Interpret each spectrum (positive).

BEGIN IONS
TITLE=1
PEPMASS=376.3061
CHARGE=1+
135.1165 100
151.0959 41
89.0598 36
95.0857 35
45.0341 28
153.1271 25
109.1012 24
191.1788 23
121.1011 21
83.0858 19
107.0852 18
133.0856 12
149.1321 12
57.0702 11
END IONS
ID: Likely formula C20H38O5 ([M+NH4]+, ion C20H42NO5+). It comes off at 42.7 min.
Assigned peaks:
  45.0341: C2H5O+
  57.0702: C4H9+
  83.0858: C6H11+
  95.0857: C7H11+
  107.0852: C8H11+
  109.1012: C8H13+
  121.1011: C9H13+
  135.1165: C10H15+
  149.1321: C11H17+
  151.0959: C6H15O4+
  153.1271: C10H17O+
  191.1788: C14H23+

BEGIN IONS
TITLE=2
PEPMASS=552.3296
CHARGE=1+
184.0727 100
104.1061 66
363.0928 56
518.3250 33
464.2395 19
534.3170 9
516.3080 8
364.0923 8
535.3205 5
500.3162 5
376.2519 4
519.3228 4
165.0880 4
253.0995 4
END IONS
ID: Likely formula C26H50NO9P ([M+H]+, ion C26H51NO9P+). Class: Glycerophospholipids. It comes off at 43.0 min.
Assigned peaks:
  104.1061: C5H14NO+
  184.0727: C5H15NO4P+
  464.2395: C21H39NO8P+ (loss of C5H12O)
  516.3080: C26H47NO7P+ (loss of 2 H2O)
  534.3170: C26H49NO8P+ (loss of H2O)

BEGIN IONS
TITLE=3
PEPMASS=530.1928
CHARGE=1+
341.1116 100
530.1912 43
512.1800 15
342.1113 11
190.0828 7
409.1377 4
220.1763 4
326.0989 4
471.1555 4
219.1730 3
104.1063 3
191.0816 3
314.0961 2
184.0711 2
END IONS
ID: Neutral losses: H2O to 512.1800. Candidate ion formulas, none certain: C29H28N3O7+ (96% of fragment height). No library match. It comes off at 44.0 min.

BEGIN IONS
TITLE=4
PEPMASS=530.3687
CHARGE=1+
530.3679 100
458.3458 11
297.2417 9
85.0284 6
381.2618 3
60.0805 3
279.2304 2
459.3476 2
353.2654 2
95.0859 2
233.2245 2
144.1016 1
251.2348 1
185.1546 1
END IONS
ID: Small ions: 144.1016 C7H14NO2+, 95.0859 C7H11+, 85.0284 C4H5O2+, 60.0805 C3H10N+. Possible markers: 85.0284 (the acylcarnitine marker). No confident formula. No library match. It comes off at 44.3 min.

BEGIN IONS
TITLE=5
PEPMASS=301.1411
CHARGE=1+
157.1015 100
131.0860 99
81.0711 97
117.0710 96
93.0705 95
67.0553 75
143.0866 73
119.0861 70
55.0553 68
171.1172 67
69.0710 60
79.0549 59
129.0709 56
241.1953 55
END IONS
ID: Tentative composition C16H22NaO4+. A better scan would help confirm this. It comes off at 42.9 min.
Assigned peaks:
  79.0549: C6H7+
  93.0705: C7H9+
  119.0861: C9H11+
  131.0860: C10H11+
  157.1015: C12H13+
  171.1172: C13H15+
Structure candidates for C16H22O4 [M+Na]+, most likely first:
  MEHP, CCCCC(CC)COC(=O)c1ccccc1C(=O)O 0.28
  Diisobutyl phthalate, CC(C)COC(=O)c1ccccc1C(=O)OCC(C)C 0.06
  Octyl hydrogen phthalate, CCCCCCCCOC(=O)c1ccccc1C(=O)O 0.06
  other 0.60

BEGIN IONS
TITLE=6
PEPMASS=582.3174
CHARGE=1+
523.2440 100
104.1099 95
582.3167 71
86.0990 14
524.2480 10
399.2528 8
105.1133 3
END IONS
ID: Tentatively the lipid PC 20:3 (C28H50NO8P, [M+Na]+). It comes off at 44.2 min.

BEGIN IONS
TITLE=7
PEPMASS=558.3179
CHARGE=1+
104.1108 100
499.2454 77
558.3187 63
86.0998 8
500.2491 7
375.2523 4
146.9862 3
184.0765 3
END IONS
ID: Tentative composition C26H50NNaO8P+. This ion alone may not settle the call. It comes off at 42.8 min.

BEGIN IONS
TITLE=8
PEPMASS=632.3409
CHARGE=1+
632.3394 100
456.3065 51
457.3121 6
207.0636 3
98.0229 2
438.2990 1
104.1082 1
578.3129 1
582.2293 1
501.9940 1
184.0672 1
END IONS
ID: Tentatively CC(CCC(=O)NCC(=O)O)C1CCC2C3CCC4CC(OC5OC(C(=O)O)C(O)C(O)C5O)CCC4(C)C3CCC12C or a related isomer (C32H51NO10, [M+Na]+). Class: Steroids and steroid derivatives. It comes off at 44.1 min.
Assigned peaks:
  456.3065: C26H43NNaO4+
  632.3394: precursor
Structure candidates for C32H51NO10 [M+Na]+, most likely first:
  CC(CCC(=O)NCC(=O)O)C1CCC2C3CCC4CC(OC5OC(C(=O)O)C(O)C(O)C5O)CCC4(C)C3CCC12C 0.40
  other 0.60

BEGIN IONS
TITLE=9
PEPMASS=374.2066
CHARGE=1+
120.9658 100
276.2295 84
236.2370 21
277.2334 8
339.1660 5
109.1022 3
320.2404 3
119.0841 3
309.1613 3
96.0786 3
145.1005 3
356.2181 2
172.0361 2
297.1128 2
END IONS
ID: Composition C16H34NNaO5P+; not identified further. It comes off at 43.2 min.

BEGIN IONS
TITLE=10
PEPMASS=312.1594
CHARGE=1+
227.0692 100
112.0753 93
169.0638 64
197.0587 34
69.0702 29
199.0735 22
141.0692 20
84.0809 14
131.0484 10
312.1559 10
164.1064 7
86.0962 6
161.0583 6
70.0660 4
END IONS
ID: Tentatively Piperettine, O=C(C=CC=CC=Cc1ccc2c(c1)OCO2)N1CCCCC1 or a related isomer (C19H21NO3, [M+H]+). Class: Benzodioxoles. It comes off at 42.4 min.
Assigned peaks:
  69.0702: C5H9+
  84.0809: C5H10N+
  86.0962: C5H12N+
  112.0753: C6H10NO+
  131.0484: C9H7O+
  141.0692: C11H9+
  164.1064: C10H14NO+
  169.0638: C12H9O+
  197.0587: C13H9O2+
  227.0692: C14H11O3+ (loss of C5H11N)
  312.1559: precursor
Structure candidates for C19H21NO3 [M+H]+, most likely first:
  Piperettine, O=C(C=CC=CC=Cc1ccc2c(c1)OCO2)N1CCCCC1 0.41
  other 0.59

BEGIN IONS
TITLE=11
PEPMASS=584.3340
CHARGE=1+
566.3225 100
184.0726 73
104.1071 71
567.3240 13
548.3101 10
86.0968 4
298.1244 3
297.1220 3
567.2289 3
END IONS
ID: Likely formula C30H50NO8P ([M+H]+, ion C30H51NO8P+). It comes off at 44.0 min.
Assigned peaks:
  86.0968: C5H12N+
  104.1071: C5H14NO+
  184.0726: C5H15NO4P+
  548.3101: C30H47NO6P+ (loss of 2 H2O)
  566.3225: C30H49NO7P+ (loss of H2O)

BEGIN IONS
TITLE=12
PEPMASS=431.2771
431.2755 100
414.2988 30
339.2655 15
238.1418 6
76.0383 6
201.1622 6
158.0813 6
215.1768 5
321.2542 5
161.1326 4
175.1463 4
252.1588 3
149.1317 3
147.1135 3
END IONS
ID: Tentative composition C24H40NaO5+. This ion alone may not settle the call. It comes off at 43.8 min.

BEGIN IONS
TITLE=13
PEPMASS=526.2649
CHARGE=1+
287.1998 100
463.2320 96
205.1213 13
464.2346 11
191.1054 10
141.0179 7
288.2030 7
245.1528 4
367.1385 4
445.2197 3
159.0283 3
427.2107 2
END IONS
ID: Likely formula C26H36O10 ([M+NH4]+, ion C26H40NO10+). It comes off at 43.3 min.
Assigned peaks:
  141.0179: C6H5O4+
  191.1054: C12H15O2+
  205.1213: C13H17O2+
  245.1528: C16H21O2+
  287.1998: C19H27O2+
  463.2320: C25H35O8+ (loss of CH5NO2)

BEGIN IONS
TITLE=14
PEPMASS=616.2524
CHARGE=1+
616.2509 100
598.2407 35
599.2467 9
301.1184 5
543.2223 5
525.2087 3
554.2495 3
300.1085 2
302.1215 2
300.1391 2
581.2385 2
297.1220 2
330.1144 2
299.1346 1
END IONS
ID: Neutral losses: H2O to 598.2407. No confident formula. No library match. It comes off at 42.7 min.

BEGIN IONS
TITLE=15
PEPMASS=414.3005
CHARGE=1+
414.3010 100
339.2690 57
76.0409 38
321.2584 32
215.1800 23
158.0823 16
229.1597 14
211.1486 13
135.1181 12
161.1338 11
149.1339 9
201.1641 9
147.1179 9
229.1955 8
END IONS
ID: Composition C26H40NO3+; not identified further. A better scan would help confirm this. It comes off at 44.5 min.

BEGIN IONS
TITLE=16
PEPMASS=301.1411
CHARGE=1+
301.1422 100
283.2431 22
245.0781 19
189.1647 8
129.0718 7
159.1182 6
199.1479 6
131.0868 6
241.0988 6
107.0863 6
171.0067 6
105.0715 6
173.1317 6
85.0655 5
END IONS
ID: Tentative composition C16H22NaO4+. It comes off at 44.1 min.

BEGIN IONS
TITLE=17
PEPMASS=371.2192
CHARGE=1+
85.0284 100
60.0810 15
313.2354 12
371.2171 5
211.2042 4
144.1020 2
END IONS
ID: Small ions: 85.0284 C4H5O2+, 60.0810 C3H10N+. Possible markers: 85.0284 (the acylcarnitine marker). No confident formula. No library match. It comes off at 43.4 min.

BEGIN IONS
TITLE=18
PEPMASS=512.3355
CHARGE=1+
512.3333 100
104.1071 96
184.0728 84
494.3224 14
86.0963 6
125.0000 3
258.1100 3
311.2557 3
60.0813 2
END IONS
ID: Tentatively the lipid LPC 16:0;O (C24H50NO8P, [M+H]+). It comes off at 43.3 min.
Assigned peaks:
  86.0963: C5H12N+
  104.1071: C5H14NO+
  184.0728: C5H15NO4P+
  494.3224: C24H49NO7P+ (loss of H2O)
  512.3333: precursor

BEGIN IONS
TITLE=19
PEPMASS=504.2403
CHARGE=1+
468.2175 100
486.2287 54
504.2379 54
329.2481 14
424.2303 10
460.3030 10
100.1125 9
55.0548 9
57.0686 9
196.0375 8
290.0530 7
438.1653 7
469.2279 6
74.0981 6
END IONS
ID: Neutral losses: H2O to 486.2287, 2 H2O to 468.2175. Small ions: 100.1125 C6H14N+, 55.0548 C4H7+. No confident formula. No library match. It comes off at 44.6 min.

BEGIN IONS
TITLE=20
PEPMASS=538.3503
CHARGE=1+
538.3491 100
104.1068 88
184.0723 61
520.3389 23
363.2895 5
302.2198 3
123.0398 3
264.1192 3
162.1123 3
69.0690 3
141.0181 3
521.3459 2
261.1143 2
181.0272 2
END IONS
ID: Probably LPC 18:1;O, C26H52NO8P, as [M+H]+. It comes off at 43.9 min.
Assigned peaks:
  104.1068: C5H14NO+
  184.0723: C5H15NO4P+
  363.2895: C23H39O3+
  520.3389: C26H51NO7P+ (loss of H2O)
  538.3491: precursor

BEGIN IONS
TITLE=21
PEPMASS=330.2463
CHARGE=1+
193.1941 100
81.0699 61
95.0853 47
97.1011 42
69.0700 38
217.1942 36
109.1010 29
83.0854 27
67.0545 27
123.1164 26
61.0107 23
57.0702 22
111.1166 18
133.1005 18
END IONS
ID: Small ions: 123.1164 C9H15+, 111.1166 C8H15+, 109.1010 C8H13+, 97.1011 C7H13+, 95.0853 C7H11+, 83.0854 C6H11+, 81.0699 C6H9+, 69.0700 C5H9+, 67.0545 C5H7+, 57.0702 C4H9+. Candidate ion formulas, none certain: C18H36NO2S+ (93% of fragment height). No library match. It comes off at 43.6 min.

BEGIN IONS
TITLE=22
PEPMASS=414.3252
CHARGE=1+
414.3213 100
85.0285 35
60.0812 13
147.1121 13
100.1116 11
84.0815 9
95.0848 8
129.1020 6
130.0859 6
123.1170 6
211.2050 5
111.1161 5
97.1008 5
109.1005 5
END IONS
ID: Small ions: 147.1121 C6H15N2O2+, 130.0859 C6H12NO2+, 129.1020 C6H13N2O+, 123.1170 C9H15+, 111.1161 C8H15+, 109.1005 C8H13+, 100.1116 C6H14N+, 97.1008 C7H13+, 95.0848 C7H11+, 85.0285 C4H5O2+, 60.0812 C3H10N+. Possible markers: 85.0285 (the acylcarnitine marker). No confident formula. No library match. It comes off at 42.5 min.

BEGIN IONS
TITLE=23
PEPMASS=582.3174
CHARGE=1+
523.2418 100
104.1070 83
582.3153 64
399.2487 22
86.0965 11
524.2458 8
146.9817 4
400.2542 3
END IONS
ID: Tentatively the lipid PC 20:3 (C28H50NO8P, [M+Na]+). It comes off at 43.5 min.
Assigned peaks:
  86.0965: C5H12N+
  104.1070: C5H14NO+
  523.2418: C25H41NaO8P+ (loss of C3H9N)
  582.3153: precursor

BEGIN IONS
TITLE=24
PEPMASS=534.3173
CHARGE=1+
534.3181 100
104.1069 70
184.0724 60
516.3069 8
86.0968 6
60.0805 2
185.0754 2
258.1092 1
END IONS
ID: Probably PC 18:2, C26H48NO8P, as [M+H]+. It comes off at 42.5 min.
Assigned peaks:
  86.0968: C5H12N+
  104.1069: C5H14NO+
  184.0724: C5H15NO4P+
  516.3069: C26H47NO7P+ (loss of H2O)
  534.3181: precursor

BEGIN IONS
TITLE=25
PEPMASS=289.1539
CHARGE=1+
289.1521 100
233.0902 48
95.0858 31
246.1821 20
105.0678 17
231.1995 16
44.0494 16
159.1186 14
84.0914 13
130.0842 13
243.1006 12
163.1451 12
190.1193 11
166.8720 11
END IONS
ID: Neutral losses: C4H8 to 233.0902. Small ions: 95.0858 C7H11+, 44.0494 C2H6N+. No confident formula. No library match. It comes off at 44.3 min.

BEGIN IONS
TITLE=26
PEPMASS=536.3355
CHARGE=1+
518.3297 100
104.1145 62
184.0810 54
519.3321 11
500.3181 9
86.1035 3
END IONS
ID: Tentative composition C26H51NO8P+. It comes off at 42.9 min.

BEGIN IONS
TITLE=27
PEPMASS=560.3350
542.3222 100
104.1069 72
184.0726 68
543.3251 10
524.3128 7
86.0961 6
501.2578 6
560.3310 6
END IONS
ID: Probably LPC 20:4;O, C28H50NO8P, as [M+H]+. It comes off at 43.9 min.
Assigned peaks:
  86.0961: C5H12N+
  104.1069: C5H14NO+
  184.0726: C5H15NO4P+
  501.2578: C25H42O8P+ (loss of C3H9N)
  524.3128: C28H47NO6P+ (loss of 2 H2O)
  542.3222: C28H49NO7P+ (loss of H2O)
  560.3310: precursor

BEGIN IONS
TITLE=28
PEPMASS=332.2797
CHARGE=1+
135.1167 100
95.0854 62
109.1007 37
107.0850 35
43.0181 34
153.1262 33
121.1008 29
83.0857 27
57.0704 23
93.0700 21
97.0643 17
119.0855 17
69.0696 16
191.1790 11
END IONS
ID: Likely formula C18H34O4 ([M+NH4]+, ion C18H38NO4+). It comes off at 42.5 min.
Assigned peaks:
  43.0181: C2H3O+
  57.0704: C4H9+
  69.0696: C5H9+
  83.0857: C6H11+
  93.0700: C7H9+
  95.0854: C7H11+
  97.0643: C6H9O+
  107.0850: C8H11+
  109.1007: C8H13+
  119.0855: C9H11+
  121.1008: C9H13+
  135.1167: C10H15+
  153.1262: C10H17O+
Structure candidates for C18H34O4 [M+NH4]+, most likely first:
  CC(C)CC(C)(C#CC(C)(CC(C)C)OCCO)OCCO 0.29
  other 0.71

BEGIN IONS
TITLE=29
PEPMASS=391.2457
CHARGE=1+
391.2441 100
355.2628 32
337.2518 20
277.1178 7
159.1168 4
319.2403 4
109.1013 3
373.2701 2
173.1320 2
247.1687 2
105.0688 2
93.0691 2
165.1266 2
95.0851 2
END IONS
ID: Small ions: 173.1320 C13H17+, 159.1168 C12H15+, 109.1013 C8H13+, 95.0851 C7H11+, 93.0691 C7H9+. No confident formula. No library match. It comes off at 43.0 min.

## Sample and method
Source: Homo sapiens
MS platform: 6545 Q-TOF LC/MS
Data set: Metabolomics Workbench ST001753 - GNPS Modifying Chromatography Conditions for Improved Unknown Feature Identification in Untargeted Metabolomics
